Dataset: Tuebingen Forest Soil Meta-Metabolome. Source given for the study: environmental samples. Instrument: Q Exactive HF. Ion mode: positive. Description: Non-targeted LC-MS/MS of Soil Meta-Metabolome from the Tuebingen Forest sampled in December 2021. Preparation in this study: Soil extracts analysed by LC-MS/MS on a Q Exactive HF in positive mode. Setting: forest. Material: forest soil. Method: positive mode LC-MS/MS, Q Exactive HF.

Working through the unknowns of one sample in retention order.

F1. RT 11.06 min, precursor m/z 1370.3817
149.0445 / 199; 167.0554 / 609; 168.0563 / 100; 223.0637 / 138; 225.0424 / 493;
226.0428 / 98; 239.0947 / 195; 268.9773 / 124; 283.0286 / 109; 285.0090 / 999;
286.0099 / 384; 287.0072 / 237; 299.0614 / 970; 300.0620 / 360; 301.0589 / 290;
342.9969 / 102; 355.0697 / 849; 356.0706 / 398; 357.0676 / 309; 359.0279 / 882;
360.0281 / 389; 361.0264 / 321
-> Likely siloxane background ion.

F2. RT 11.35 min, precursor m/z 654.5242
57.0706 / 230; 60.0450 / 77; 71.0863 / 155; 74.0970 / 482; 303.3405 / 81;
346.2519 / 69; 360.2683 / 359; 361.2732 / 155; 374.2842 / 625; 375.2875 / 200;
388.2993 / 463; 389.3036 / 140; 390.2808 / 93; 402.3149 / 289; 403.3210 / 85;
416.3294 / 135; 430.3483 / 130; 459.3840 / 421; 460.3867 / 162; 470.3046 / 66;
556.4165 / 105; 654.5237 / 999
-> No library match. No formula scored well. By mass alone: 74.0970 C4H12N+.

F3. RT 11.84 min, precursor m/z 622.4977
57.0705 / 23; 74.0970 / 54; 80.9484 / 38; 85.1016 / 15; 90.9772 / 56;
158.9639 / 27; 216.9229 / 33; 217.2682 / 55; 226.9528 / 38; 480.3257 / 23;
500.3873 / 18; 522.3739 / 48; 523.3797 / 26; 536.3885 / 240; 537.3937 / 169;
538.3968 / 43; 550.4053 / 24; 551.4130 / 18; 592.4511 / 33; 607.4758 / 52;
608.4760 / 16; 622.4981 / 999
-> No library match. No formula scored well. By mass alone: 85.1016 C6H13+, 74.0970 C4H12N+, 57.0705 C4H9+.

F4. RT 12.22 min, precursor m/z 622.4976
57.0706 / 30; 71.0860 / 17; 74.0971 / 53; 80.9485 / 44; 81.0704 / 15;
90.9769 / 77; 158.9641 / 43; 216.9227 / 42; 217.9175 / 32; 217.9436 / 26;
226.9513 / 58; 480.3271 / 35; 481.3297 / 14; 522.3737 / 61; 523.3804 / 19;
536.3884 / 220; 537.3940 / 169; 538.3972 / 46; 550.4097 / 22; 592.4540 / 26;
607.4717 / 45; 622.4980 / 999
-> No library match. No formula scored well. By mass alone: 81.0704 C6H9+, 74.0971 C4H12N+, 71.0860 C5H11+.

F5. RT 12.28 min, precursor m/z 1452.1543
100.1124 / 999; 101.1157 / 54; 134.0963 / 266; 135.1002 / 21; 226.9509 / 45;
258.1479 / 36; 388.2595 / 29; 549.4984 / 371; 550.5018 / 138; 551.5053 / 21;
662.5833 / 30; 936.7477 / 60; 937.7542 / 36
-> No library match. No formula scored well. By mass alone: 134.0963 C9H12N+, 100.1124 C6H14N+.

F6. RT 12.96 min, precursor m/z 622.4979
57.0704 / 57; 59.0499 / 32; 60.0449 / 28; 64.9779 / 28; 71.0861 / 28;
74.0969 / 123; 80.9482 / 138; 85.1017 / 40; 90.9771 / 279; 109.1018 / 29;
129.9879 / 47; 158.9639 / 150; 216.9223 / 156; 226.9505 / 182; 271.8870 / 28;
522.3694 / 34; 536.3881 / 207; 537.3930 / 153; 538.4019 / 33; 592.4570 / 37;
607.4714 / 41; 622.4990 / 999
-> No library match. No formula scored well. By mass alone: 109.1018 C8H13+, 85.1017 C6H13+, 74.0969 C4H12N+, 71.0861 C5H11+, 60.0449 C2H6NO+, 57.0704 C4H9+.

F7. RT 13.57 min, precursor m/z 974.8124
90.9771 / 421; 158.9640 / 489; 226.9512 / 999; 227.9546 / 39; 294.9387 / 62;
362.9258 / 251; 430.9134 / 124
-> Likely salt cluster ion: C14H10O24F6Na13+.

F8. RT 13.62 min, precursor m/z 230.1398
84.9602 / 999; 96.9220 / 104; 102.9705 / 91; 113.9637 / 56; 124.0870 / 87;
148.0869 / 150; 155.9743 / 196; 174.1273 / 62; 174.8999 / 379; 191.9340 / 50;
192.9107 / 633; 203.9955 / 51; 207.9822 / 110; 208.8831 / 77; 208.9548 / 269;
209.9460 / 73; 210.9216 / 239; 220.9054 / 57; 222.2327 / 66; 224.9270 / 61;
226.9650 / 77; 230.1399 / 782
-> Likely inorganic or metal-containing ion.

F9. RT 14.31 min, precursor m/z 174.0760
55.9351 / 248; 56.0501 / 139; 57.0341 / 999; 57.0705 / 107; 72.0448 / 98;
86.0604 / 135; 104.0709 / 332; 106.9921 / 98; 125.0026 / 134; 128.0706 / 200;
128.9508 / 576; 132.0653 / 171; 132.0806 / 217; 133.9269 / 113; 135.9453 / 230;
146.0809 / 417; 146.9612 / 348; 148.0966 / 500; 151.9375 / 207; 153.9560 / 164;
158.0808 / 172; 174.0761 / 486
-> Ion formula probably C7H12NO4+.
